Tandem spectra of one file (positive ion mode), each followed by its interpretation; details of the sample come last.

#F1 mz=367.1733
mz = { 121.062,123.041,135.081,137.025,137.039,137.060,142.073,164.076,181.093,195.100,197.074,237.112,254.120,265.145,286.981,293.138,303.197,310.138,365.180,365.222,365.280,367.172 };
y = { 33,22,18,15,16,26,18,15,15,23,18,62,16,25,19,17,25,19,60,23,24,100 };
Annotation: Tentative composition C17H28NaO7+. This spectrum alone may not be enough to confirm it. Retention 844 s.

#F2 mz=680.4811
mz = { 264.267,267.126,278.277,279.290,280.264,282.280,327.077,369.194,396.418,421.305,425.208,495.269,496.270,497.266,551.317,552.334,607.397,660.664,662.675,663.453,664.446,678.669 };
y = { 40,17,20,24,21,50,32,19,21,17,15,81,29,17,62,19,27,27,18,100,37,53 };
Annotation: Tentative composition C42H67NO4P+. Retention 848 s.

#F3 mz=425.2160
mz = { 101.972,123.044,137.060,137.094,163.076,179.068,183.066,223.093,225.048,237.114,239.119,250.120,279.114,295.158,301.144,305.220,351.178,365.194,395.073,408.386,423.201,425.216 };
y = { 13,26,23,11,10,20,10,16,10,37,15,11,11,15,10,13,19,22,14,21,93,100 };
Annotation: Precursor loses C2H4O2 to 365.194. Retention 848 s.

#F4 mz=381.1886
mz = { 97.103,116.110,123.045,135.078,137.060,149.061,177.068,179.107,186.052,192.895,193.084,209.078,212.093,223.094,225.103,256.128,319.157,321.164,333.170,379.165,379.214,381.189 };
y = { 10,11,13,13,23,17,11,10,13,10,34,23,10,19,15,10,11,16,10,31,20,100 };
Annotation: By mass alone: 137.060 C8H9O2+, 123.045 C7H7O2+. Retention 849 s.

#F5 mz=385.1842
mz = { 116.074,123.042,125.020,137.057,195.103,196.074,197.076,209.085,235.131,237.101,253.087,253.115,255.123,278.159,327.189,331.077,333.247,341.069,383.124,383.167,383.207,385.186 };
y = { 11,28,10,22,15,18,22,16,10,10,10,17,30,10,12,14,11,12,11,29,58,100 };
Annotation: Tentative composition C19H29O8+. This scan alone may not settle the call. Some main peaks are unassigned, so the spectrum may be mixed. Retention 850 s.

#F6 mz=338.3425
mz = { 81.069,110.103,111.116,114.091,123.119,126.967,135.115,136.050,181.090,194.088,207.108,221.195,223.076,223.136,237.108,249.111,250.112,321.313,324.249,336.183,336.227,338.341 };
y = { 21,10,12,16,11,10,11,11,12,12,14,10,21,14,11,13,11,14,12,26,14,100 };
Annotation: Tentative composition C22H44NO+. This scan alone may not settle the call. Retention 850 s.

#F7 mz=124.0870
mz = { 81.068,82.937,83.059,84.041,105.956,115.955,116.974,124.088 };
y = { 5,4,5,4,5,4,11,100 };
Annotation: Tentative composition C6H10N3+. Retention 850 s.

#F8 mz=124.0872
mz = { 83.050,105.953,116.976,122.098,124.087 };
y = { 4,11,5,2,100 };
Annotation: Tentative composition C6H10N3+. Retention 851 s.

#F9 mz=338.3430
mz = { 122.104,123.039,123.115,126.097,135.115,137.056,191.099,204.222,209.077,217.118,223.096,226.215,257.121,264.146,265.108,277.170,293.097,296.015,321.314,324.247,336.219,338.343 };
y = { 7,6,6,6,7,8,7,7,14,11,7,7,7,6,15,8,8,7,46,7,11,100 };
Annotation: Tentative composition C22H44NO+. This scan alone may not settle the call. Retention 851 s.

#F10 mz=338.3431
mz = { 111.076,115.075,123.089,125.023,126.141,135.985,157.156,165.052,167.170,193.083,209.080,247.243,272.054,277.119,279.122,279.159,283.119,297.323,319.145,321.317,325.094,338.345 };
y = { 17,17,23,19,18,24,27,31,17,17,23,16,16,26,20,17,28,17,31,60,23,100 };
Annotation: Precursor loses NH3 to 321.317. By mass alone: 115.075 C6H11O2+. Retention 853 s.

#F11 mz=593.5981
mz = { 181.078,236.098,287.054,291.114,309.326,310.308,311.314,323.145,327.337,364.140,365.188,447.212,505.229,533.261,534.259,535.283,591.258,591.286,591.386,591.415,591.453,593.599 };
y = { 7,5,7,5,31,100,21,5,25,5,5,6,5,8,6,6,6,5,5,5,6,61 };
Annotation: Tentative composition C38H77N2O2+. Retention 853 s.

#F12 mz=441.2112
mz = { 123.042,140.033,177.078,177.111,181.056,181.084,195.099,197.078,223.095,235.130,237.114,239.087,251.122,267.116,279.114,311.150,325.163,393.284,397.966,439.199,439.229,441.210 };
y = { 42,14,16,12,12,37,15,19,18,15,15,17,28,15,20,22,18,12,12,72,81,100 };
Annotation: No annotation. Retention 854 s.

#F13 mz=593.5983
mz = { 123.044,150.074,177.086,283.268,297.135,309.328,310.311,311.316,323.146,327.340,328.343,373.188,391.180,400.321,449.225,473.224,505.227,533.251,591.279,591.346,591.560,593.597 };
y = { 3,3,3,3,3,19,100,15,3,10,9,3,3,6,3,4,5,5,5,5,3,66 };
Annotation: [M+H]+ of C38H76N2O2; a weak lead is CCCCCCCCCCCCCCCCCC(=O)NCCNC(=O)CCCCCCCCCCCCCCCCC or something close to it. This scan alone may not settle the call. Retention 855 s.
Possible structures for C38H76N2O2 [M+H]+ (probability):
CCCCCCCCCCCCCCCCCC(=O)NCCNC(=O)CCCCCCCCCCCCCCCCC: 0.65
none of these: 0.35
Peaks:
593.597 precursor
310.311 C20H40NO+
309.328 C20H41N2+

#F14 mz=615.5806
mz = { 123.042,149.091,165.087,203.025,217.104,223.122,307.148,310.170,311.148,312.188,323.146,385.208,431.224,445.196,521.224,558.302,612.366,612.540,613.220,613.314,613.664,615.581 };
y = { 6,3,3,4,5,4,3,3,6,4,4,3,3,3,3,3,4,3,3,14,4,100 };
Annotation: Tentative composition C38H76N2NaO2+. Another ion of the same compound would help confirm this. Retention 855 s.

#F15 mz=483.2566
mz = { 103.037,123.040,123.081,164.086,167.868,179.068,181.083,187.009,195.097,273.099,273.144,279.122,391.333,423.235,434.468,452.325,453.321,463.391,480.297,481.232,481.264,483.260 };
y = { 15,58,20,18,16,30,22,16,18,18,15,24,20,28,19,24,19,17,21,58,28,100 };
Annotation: Precursor loses C2H4O2 to 423.235. By mass alone: 123.081 C8H11O+. Retention 855 s.

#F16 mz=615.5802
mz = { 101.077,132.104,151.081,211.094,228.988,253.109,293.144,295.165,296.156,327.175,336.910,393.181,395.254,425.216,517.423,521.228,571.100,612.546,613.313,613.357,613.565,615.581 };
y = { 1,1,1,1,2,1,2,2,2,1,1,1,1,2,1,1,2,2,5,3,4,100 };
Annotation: Composition C38H76N2NaO2+; not identified further. Another ion of the same compound would help confirm this. Retention 857 s.

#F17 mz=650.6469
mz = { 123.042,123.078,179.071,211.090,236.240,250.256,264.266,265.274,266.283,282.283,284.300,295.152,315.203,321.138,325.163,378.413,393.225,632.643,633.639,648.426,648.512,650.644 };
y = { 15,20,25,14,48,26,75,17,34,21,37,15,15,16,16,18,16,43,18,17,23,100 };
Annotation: Tentative composition C42H84NO3+. This scan alone may not settle the call. Some main peaks are unassigned, so the spectrum may be mixed. Retention 857 s.

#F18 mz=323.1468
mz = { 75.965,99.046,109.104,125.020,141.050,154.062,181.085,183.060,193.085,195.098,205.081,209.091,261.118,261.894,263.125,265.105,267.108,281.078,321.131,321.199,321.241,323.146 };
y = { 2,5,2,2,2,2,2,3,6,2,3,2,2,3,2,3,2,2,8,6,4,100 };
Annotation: Tentative composition C15H24NaO6+. Retention 860 s.

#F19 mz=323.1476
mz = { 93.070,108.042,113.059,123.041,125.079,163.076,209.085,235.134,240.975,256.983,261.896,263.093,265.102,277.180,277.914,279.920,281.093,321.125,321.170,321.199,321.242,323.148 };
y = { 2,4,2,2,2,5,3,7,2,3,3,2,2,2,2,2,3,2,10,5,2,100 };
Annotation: Tentative composition C15H24NaO6+. This scan alone may not settle the call. Retention 861 s.

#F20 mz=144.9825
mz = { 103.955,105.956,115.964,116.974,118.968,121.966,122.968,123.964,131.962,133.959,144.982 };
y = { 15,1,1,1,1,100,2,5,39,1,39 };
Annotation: Likely inorganic or metal-containing ion. This scan alone may not settle the call. Retention 862 s.

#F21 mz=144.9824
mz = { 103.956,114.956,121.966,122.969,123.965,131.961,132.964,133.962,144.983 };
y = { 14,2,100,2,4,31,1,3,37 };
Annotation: Likely inorganic or metal-containing ion. This scan alone may not settle the call. Retention 863 s.

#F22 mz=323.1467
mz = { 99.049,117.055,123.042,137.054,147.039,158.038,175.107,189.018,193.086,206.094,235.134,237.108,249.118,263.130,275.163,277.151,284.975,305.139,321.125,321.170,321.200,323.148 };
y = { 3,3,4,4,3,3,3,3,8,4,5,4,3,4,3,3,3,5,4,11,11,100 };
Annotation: Tentative composition C15H24NaO6+. This scan alone may not settle the call. Retention 863 s.

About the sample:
Species: Citrus sinensis
Acquired on: maXis 4G
Preparation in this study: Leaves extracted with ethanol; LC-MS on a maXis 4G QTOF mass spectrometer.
Extract: ethanol
Method: maXis 4G LC-MS
Material: leaf
Dataset: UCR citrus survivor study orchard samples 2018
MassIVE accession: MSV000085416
